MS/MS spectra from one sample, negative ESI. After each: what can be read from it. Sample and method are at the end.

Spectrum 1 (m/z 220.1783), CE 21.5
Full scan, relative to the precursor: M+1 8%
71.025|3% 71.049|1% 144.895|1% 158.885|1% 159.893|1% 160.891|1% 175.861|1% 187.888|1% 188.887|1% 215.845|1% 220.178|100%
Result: Reads as inorganic or metal-containing ion. Estimated probability 0.80. Observed at 205 s.

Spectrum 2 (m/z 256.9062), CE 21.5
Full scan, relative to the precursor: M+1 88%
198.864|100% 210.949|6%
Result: Reads as inorganic or metal-containing ion. A better scan would help confirm this. Estimated probability 0.78. Observed at 202 s.

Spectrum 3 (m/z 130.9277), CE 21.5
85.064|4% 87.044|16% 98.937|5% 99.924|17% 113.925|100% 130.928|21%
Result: Reads as inorganic or metal-containing ion. Estimated probability 0.80. Observed at 204 s.

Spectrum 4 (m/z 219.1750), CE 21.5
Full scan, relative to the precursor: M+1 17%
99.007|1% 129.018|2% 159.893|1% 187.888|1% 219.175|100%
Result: Ion formula probably C15H23O-. A better scan would help confirm this. Observed at 204 s.

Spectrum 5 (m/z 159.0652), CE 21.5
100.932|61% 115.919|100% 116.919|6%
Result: Reads as inorganic or metal-containing ion. Estimated probability 0.80. The spectrum may be mixed. Observed at 202 s.

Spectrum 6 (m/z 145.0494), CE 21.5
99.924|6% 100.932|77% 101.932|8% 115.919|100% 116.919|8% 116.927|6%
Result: Reads as inorganic or metal-containing ion. Estimated probability 0.80. The spectrum may be mixed. Observed at 205 s.

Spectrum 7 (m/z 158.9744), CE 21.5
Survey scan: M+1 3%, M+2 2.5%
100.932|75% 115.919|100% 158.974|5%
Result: Reads as inorganic or metal-containing ion. Estimated probability 0.80. Observed at 201 s.

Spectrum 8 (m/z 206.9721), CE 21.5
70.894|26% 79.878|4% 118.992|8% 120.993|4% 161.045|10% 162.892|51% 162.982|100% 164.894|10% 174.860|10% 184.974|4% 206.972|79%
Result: Reads as inorganic or metal-containing ion. Estimated probability 0.80. Observed at 200 s.

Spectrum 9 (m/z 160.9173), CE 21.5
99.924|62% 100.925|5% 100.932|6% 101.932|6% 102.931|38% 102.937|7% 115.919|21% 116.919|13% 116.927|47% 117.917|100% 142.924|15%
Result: Reads as inorganic or metal-containing ion. Estimated probability 0.80. The spectrum may be mixed. Observed at 203 s.

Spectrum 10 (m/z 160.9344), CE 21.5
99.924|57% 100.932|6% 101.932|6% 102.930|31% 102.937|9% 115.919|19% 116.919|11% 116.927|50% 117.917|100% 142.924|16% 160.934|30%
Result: Reads as inorganic or metal-containing ion. Estimated probability 0.80. The spectrum may be mixed. Observed at 205 s.

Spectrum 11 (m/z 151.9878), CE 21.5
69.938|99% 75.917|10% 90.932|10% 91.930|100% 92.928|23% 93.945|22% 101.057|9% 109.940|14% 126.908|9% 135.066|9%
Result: Reads as inorganic or metal-containing ion. Estimated probability 0.80. Observed at 204 s.

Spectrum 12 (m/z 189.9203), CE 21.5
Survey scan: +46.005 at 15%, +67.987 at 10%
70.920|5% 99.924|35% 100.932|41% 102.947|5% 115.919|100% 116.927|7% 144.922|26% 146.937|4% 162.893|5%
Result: Reads as inorganic or metal-containing ion. Estimated probability 0.80. Observed at 203 s.

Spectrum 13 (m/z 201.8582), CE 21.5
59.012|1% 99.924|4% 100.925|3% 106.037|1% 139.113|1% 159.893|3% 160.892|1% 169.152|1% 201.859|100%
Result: Reads as inorganic or metal-containing ion. Estimated probability 0.80. Observed at 203 s.

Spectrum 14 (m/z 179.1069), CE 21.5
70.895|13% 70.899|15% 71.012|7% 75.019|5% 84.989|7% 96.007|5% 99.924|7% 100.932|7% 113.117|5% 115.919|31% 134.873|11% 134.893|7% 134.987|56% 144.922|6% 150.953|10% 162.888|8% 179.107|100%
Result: Reads as inorganic or metal-containing ion. Estimated probability 0.80. The spectrum may be mixed. Observed at 201 s.

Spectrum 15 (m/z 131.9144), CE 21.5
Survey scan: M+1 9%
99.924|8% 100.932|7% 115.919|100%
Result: Reads as inorganic or metal-containing ion. A better scan would help confirm this. Estimated probability 0.78. Observed at 205 s.

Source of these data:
Sample origin: Solanum lycopersicum
MS platform: Thermo Q Exactive Plus Orbitrap
Strain: Moneymaker
Material: roots
Extract: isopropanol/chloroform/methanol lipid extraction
Method: C30 reversed phase, negative mode
Treatment: hypoxia (48 h waterlogging)
This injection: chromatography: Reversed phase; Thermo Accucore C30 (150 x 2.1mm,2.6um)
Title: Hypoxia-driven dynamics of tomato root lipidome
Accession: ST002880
